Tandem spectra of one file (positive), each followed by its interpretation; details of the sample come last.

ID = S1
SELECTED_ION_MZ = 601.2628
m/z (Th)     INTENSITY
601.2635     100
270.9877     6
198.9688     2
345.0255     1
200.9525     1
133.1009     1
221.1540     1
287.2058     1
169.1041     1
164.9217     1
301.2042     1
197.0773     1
Ion formula probably C32H41O11+. This scan alone may not settle the call. Elutes at 7.3 min.
Peak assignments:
- 133.1009 C10H13+
- 221.1540 C14H21O2+
- 345.0255 C16H9O9+
- 601.2635 C32H41O11+ (precursor)

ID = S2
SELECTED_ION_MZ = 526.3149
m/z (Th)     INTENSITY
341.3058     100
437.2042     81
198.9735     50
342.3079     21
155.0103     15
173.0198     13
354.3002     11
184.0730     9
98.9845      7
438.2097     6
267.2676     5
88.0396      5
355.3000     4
Tentatively the lipid LPS 18:0 (C24H48NO9P, [M+H]+). Elutes at 7.5 min.

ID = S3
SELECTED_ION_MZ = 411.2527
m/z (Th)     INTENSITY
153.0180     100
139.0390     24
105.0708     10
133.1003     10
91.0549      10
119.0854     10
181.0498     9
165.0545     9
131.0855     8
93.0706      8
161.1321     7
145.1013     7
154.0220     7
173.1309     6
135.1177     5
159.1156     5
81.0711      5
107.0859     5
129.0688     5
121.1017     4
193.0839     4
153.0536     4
[M+H]+ of C26H34O4; a weak lead is CCC=CCC=CCC=CCC=CCC=CCCCC(=O)c1c(O)cc(O)cc1O or something close to it. Elutes at 8.1 min.
Possible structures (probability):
- CCC=CCC=CCC=CCC=CCC=CCCCC(=O)c1c(O)cc(O)cc1O as [M+H]+, p=0.31
- CCCC(O)CC=CCC=CCC=CCC=CCCCC(=O)c1c(O)cc(O)cc1O as [M+H-H2O]+, p=0.03
- something else, p=0.66
Peak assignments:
- 91.0549 C7H7+
- 93.0706 C7H9+
- 105.0708 C8H9+
- 107.0859 C8H11+
- 119.0854 C9H11+
- 121.1017 C9H13+
- 131.0855 C10H11+
- 133.1003 C10H13+
- 135.1177 C10H15+
- 139.0390 C7H7O3+
- 145.1013 C11H13+
- 153.0180 C7H5O4+
- 161.1321 C12H17+
- 165.0545 C9H9O3+
- 181.0498 C9H9O4+

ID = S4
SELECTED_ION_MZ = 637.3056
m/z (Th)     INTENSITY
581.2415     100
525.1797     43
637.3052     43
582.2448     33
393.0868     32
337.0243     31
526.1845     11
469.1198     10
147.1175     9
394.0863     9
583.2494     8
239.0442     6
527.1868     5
Ion formula probably C33H51O8P2+. Elutes at 8.5 min.
Possible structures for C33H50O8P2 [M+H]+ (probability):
- CC(C)(C)c1ccc(OP2(=O)OCC3(CO2)COP(=O)(Oc2ccc(C(C)(C)C)cc2C(C)(C)C)OC3)c(C(C)(C)C)c1, p=0.47
- something else, p=0.53
Peak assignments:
- 147.1175 C11H15+
- 239.0442 C4H17O7P2+
- 337.0243 C11H15O8P2+
- 393.0868 C15H23O8P2+
- 525.1797 C25H35O8P2+
- 581.2415 C29H43O8P2+ loss of C4H8
- 637.3052 C33H51O8P2+ (precursor)

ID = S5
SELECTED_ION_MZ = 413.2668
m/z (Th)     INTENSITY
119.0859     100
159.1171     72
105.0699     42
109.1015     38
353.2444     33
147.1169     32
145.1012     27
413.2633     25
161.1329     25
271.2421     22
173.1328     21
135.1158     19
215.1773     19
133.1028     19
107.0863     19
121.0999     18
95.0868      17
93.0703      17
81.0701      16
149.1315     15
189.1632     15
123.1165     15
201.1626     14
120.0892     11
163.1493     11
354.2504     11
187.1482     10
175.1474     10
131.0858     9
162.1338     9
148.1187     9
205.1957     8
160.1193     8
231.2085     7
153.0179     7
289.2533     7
C24H38NaO4+; most likely C24H38O4 as [M+Na]+. No structure assigned. Elutes at 8.6 min.
Peak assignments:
- 81.0701 C6H9+
- 93.0703 C7H9+
- 105.0699 C8H9+
- 107.0863 C8H11+
- 109.1015 C8H13+
- 119.0859 C9H11+
- 123.1165 C9H15+
- 131.0858 C10H11+
- 145.1012 C11H13+
- 147.1169 C11H15+
- 149.1315 C11H17+
- 153.0179 C7H5O4+
- 159.1171 C12H15+
- 161.1329 C12H17+
- 173.1328 C13H17+
- 175.1474 C13H19+
- 187.1482 C14H19+
- 189.1632 C14H21+
- 205.1957 C15H25+
- 271.2421 C20H31+
- 289.2533 C20H33O+
- 353.2444 C22H34NaO2+ loss of C2H4O2
- 413.2633 C24H38NaO4+ (precursor)

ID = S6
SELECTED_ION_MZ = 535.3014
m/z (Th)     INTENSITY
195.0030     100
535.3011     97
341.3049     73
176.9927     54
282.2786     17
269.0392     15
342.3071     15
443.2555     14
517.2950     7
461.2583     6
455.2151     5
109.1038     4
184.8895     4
Probably LPG 18:0, C24H49O9P, as [M+Na]+. Elutes at 8.7 min.
Peak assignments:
- 176.9927 C3H7NaO5P+
- 195.0030 C3H9NaO6P+
- 341.3049 C21H41O3+
- 443.2555 C23H40O6P+ loss of CH9NaO3
- 535.3011 C24H49NaO9P+ (precursor)

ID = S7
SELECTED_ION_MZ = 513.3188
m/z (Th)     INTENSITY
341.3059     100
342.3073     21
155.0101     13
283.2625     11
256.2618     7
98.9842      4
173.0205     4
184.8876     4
Probably LPG 18:0, C24H49O9P, as [M+H]+. Elutes at 8.7 min.
Peak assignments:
- 98.9842 H4O4P+
- 155.0101 C3H8O5P+
- 173.0205 C3H10O6P+
- 283.2625 C18H35O2+
- 341.3059 C21H41O3+

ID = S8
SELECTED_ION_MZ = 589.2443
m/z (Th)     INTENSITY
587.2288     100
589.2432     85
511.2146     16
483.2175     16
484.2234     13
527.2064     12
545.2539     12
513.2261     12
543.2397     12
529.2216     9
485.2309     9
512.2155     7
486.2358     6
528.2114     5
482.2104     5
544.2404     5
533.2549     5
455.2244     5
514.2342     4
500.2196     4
Ion formula probably C35H33N4O5+. Elutes at 8.9 min.

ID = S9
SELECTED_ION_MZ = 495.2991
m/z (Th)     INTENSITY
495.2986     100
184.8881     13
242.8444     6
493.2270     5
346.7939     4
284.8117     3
Ion formula probably C29H45NaO3P+. This ion alone may not settle the call. Elutes at 9.6 min.

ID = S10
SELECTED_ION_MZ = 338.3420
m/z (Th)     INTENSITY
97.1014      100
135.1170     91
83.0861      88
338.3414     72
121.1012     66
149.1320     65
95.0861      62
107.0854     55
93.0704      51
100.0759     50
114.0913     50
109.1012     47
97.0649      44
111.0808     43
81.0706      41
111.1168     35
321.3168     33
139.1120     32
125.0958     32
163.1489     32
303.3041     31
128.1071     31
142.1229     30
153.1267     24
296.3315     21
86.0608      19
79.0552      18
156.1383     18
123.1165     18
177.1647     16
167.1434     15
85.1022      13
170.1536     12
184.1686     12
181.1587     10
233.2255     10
C22H44NO+; most likely C22H43NO as [M+H]+. No structure assigned. Elutes at 9.7 min.
Peak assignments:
- 79.0552 C6H7+
- 81.0706 C6H9+
- 83.0861 C6H11+
- 86.0608 C4H8NO+
- 93.0704 C7H9+
- 95.0861 C7H11+
- 97.0649 C6H9O+
- 97.1014 C7H13+
- 100.0759 C5H10NO+
- 107.0854 C8H11+
- 109.1012 C8H13+
- 111.0808 C7H11O+
- 111.1168 C8H15+
- 114.0913 C6H12NO+
- 121.1012 C9H13+
- 123.1165 C9H15+
- 125.0958 C8H13O+
- 128.1071 C7H14NO+
- 135.1170 C10H15+
- 139.1120 C9H15O+
- 142.1229 C8H16NO+
- 149.1320 C11H17+
- 153.1267 C10H17O+
- 156.1383 C9H18NO+
- 163.1489 C12H19+
- 167.1434 C11H19O+
- 170.1536 C10H20NO+
- 177.1647 C13H21+
- 181.1587 C12H21O+
- 184.1686 C11H22NO+
- 296.3315 C20H42N+ loss of C2H2O
- 303.3041 C22H39+ loss of H2O + NH3
- 338.3414 C22H44NO+ (precursor)

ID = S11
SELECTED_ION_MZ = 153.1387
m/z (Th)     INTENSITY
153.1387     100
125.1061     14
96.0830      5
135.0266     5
Composition C9H17N2+; not identified further. Elutes at 9.7 min.

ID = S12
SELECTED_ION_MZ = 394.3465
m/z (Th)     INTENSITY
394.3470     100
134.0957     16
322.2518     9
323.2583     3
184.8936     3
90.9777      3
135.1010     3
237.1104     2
[M+H]+ of C28H43N; best candidate, uncertain: DODPA, CC(C)(C)CC(C)(C)c1ccc(Nc2ccc(C(C)(C)CC(C)(C)C)cc2)cc1. This scan alone may not settle the call. Elutes at 10.1 min.
Possible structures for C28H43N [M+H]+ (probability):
- DODPA, CC(C)(C)CC(C)(C)c1ccc(Nc2ccc(C(C)(C)CC(C)(C)C)cc2)cc1, p=0.57
- something else, p=0.43
Peak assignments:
- 134.0957 C9H12N+
- 322.2518 C23H32N+ loss of C5H12
- 394.3470 C28H44N+ (precursor)

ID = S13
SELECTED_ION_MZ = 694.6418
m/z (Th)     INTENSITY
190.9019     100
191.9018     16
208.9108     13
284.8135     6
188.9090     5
Reads as inorganic or metal-containing ion. Elutes at 10.2 min.

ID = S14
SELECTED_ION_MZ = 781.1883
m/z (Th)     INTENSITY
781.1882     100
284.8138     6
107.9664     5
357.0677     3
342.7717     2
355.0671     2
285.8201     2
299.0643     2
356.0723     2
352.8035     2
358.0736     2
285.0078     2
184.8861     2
Reads as siloxane background ion. This scan alone may not settle the call. Elutes at 10.4 min.

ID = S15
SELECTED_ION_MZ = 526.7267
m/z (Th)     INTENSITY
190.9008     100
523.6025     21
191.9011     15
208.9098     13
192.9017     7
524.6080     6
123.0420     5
Reads as inorganic or metal-containing ion. Elutes at 10.5 min.

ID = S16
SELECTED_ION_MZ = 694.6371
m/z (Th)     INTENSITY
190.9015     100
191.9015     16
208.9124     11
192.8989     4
Reads as inorganic or metal-containing ion. Elutes at 10.7 min.

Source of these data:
Species: Kyphosus cinerascens
MS platform: maXis
Preparation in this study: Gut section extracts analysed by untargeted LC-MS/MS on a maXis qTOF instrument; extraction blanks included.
Run details: setting: wild-caught; treatment: wild diet; material: gut (foregut or midgut)
Data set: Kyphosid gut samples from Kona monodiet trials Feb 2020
